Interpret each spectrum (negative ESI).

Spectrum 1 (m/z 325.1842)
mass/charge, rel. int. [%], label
79.9577, 94, 
89.0923, 52, 
119.0512, 72, C8H7O-
158.8656, 51, 
183.0122, 100, C8H7O3S-
325.1840, 87, C18H29O3S- precursor
Result: Best ion formula, uncertain: C18H29O3S-. Estimated probability 0.52. Elutes at 31.0 min. Collision energy 53.
Ranked candidates for C18H30O3S [M-H]-: 30% 2-dodecylbenzenesulfonic acid, CCCCCCCCCCCCc1ccccc1S(=O)(=O)O; 70% not listed

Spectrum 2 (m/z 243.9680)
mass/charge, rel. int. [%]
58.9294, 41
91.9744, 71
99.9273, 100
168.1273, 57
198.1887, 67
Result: Likely inorganic or metal-containing ion. Estimated probability 0.65. Elutes at 31.0 min. Collision energy 53.

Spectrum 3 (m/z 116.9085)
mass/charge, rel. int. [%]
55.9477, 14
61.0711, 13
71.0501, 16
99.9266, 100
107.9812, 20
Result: Likely inorganic or metal-containing ion. Estimated probability 0.65. The spectrum may be mixed. Elutes at 31.1 min. Collision energy 53.

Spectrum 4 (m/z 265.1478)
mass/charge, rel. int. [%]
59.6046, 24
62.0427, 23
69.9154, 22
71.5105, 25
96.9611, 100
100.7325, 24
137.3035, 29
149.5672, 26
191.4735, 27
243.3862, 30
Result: C12H25O4S-; most likely C12H26O4S as [M-H]-. No structure assigned. Some main peaks are unassigned, so the spectrum may be mixed. Elutes at 31.2 min. Collision energy 53.

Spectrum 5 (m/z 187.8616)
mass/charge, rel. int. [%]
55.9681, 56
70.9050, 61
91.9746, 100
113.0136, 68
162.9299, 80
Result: Likely inorganic or metal-containing ion. Estimated probability 0.65. Elutes at 31.3 min. Collision energy 53.

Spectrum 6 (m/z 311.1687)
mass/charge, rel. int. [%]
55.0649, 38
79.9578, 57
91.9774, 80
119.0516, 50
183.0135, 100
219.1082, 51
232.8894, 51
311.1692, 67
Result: Best ion formula, uncertain: C17H27O3S-. Elutes at 31.3 min. Collision energy 53.

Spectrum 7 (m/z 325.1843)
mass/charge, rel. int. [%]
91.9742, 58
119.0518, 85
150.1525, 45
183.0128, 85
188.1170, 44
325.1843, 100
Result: Best ion formula, uncertain: C18H29O3S-. This scan alone may not settle the call. Some main peaks are unassigned, so the spectrum may be mixed. Elutes at 31.4 min. Collision energy 53.

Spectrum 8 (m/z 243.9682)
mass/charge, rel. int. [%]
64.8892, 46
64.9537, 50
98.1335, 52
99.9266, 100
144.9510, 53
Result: Likely inorganic or metal-containing ion. Estimated probability 0.65. Elutes at 31.4 min. Collision energy 53.

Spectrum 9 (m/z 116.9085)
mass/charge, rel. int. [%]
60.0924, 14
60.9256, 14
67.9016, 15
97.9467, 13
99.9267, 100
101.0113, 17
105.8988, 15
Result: Likely inorganic or metal-containing ion. Estimated probability 0.65. The spectrum may be mixed. Elutes at 31.5 min. Collision energy 53.

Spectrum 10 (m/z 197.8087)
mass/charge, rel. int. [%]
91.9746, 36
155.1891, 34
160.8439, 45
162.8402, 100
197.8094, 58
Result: Likely inorganic or metal-containing ion. Estimated probability 0.65. Elutes at 31.5 min. Collision energy 53.

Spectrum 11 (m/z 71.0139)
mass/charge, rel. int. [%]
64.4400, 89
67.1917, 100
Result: Best ion formula, uncertain: C3H3O2-. Another ion of the same compound would help confirm this. Some main peaks are unassigned, so the spectrum may be mixed. Elutes at 31.5 min. Collision energy 53.

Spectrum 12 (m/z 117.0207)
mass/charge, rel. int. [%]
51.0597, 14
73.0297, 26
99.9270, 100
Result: Likely inorganic or metal-containing ion. This scan alone may not settle the call. Estimated probability 0.78. The spectrum may be mixed. Elutes at 31.6 min. Collision energy 53.

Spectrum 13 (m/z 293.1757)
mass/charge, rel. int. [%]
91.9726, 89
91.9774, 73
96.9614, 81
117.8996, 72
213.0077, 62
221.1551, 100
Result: Best ion formula, uncertain: C17H25O4-. This scan alone may not settle the call. Some main peaks are unassigned, so the spectrum may be mixed. Elutes at 31.6 min. Collision energy 53.

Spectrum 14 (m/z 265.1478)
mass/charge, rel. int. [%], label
52.0292, 19, 
57.0448, 20, 
74.8749, 21, 
96.9612, 100, HO4S-
Result: C12H25O4S-; most likely C12H26O4S as [M-H]-. No structure assigned. This scan alone may not settle the call. Estimated probability 0.70. Elutes at 31.6 min. Collision energy 53.
Ranked candidates for C12H26O4S [M-H]-: 28% Dodecyl sulfate, CCCCCCCCCCCCOS(=O)(=O)O; 72% not listed

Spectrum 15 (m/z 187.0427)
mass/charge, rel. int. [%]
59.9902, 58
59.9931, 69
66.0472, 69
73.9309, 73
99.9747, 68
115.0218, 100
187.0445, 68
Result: Best ion formula, uncertain: C8H11O3S-. This scan alone may not settle the call. Some main peaks are unassigned, so the spectrum may be mixed. Elutes at 31.7 min. Collision energy 53.

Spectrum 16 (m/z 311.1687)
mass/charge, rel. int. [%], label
79.9578, 61, 
119.0514, 100, C8H7O-
183.0130, 78, C8H7O3S-
311.1693, 76, C17H27O3S- precursor
Result: Likely C11-LAS, CCCCCCC(CCCC)c1ccc(S(=O)(=O)O)cc1 or a close isomer (C17H28O3S, [M-H]-). Estimated probability 0.85. Elutes at 31.7 min. Collision energy 53.
Ranked candidates for C17H28O3S [M-H]-: 10% 4-undecan-3-ylbenzenesulfonic acid, CCCCCCCCC(CC)c1ccc(S(=O)(=O)O)cc1; 7% C11-LAS, CCCCCCC(CCCC)c1ccc(S(=O)(=O)O)cc1; 5% 4-undecan-6-ylbenzenesulfonic acid, CCCCCC(CCCCC)c1ccc(S(=O)(=O)O)cc1; 4% 4-undecan-2-ylbenzenesulfonic acid, CCCCCCCCCC(C)c1ccc(S(=O)(=O)O)cc1; 74% not listed

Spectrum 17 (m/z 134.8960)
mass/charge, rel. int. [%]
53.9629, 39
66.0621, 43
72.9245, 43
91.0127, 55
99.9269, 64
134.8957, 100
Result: Likely inorganic or metal-containing ion. This scan alone may not settle the call. Estimated probability 0.78. The spectrum may be mixed. Elutes at 31.8 min. Collision energy 53.

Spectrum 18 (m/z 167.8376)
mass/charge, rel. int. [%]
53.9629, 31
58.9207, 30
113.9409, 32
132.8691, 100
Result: Likely inorganic or metal-containing ion. Estimated probability 0.65. Elutes at 31.8 min. Collision energy 53.

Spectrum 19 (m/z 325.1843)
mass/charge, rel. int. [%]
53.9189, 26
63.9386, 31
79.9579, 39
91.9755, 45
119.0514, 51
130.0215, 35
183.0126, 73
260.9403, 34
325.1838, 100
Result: Best ion formula, uncertain: C18H29O3S-. Elutes at 31.8 min. Collision energy 53.

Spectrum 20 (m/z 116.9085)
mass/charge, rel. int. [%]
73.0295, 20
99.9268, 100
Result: Likely inorganic or metal-containing ion. This scan alone may not settle the call. Estimated probability 0.78. The spectrum may be mixed. Elutes at 31.9 min. Collision energy 53.

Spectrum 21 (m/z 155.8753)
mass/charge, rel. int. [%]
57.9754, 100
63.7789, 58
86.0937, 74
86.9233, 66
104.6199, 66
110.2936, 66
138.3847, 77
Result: Likely inorganic or metal-containing ion. This scan alone may not settle the call. Estimated probability 0.78. Elutes at 31.9 min. Collision energy 53.

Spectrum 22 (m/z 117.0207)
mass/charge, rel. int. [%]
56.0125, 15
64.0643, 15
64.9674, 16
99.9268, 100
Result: Likely inorganic or metal-containing ion. Estimated probability 0.65. The spectrum may be mixed. Elutes at 32.0 min. Collision energy 53.

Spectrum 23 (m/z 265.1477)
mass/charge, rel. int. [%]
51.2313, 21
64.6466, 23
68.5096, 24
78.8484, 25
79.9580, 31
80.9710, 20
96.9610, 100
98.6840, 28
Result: C12H25O4S-; most likely C12H26O4S as [M-H]-. No structure assigned. Some main peaks are unassigned, so the spectrum may be mixed. Elutes at 32.0 min. Collision energy 53.

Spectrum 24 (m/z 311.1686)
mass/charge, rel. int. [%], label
63.0376, 39, 
79.9574, 61, 
90.0518, 44, 
91.9719, 43, 
91.9768, 49, 
107.9645, 45, 
119.0515, 100, C8H7O-
183.0134, 85, C8H7O3S-
227.9334, 41, 
279.2438, 46, 
311.1696, 80, C17H27O3S- precursor
Result: Best ion formula, uncertain: C17H27O3S-. Likely class: Benzene and substituted derivatives. Estimated probability 0.72. Elutes at 32.2 min. Collision energy 53.
Ranked candidates for C17H28O3S [M-H]-: 8% 4-undecan-3-ylbenzenesulfonic acid, CCCCCCCCC(CC)c1ccc(S(=O)(=O)O)cc1; 4% C11-LAS, CCCCCCC(CCCC)c1ccc(S(=O)(=O)O)cc1; 3% 4-undecan-4-ylbenzenesulfonic acid, CCCCCCCC(CCC)c1ccc(S(=O)(=O)O)cc1 (in silico); 85% not listed

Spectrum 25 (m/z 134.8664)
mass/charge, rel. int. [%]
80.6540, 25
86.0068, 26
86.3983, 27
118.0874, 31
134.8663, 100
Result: Likely inorganic or metal-containing ion. This scan alone may not settle the call. Estimated probability 0.64. Elutes at 32.2 min. Collision energy 53.

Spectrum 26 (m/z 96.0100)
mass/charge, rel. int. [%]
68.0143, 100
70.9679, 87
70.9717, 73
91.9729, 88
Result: Likely inorganic or metal-containing ion. Estimated probability 0.65. Elutes at 32.2 min. Collision energy 53.

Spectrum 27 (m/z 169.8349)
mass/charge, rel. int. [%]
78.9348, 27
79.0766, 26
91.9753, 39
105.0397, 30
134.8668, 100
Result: Likely inorganic or metal-containing ion. Estimated probability 0.65. Elutes at 32.2 min. Collision energy 53.

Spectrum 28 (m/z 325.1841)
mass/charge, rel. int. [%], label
79.9581, 47, 
88.0052, 37, 
119.0514, 44, C8H7O-
183.0128, 100, C8H7O3S-
195.9064, 36, 
325.1840, 100, C18H29O3S- precursor
Result: Best ion formula, uncertain: C18H29O3S-. Estimated probability 0.52. Elutes at 32.2 min. Collision energy 53.
Ranked candidates for C18H30O3S [M-H]-: 30% 2-dodecylbenzenesulfonic acid, CCCCCCCCCCCCc1ccccc1S(=O)(=O)O; 4% 4-dodecan-3-ylbenzenesulfonic acid, CCCCCCCCCC(CC)c1ccc(S(=O)(=O)O)cc1; 66% not listed

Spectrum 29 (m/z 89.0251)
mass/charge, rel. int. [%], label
53.0617, 1, 
71.0140, 3, C3H3O2- loss of H2O
87.0095, 2, 
89.0251, 100, C3H5O3- precursor
Result: C3H5O3-; most likely C3H6O3 as [M-H]-. No structure assigned. Estimated probability 0.72. Elutes at 32.3 min. Collision energy 53.
Ranked candidates for C3H6O3 [M-H]-: 7% Dihydroxyacetone, O=C(CO)CO; 4% Lactic acid, CC(O)C(=O)O; 89% not listed

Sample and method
Organism: Rattus norvegicus
Acquired on: Thermo Q Exactive Orbitrap
Sample: material: serum; health: chronic social isolation (depression model); time: 3 weeks treatment; treatment: vehicle (saline); chromatography: HILIC; SeQuant ZIC-HILIC (150 x 2.1mm,5um)
Dataset: Potential serum metabolite markers and predictive features of depressive-like behavior and effective fluoxetine treatment in chronically socially isolated rats
Accession: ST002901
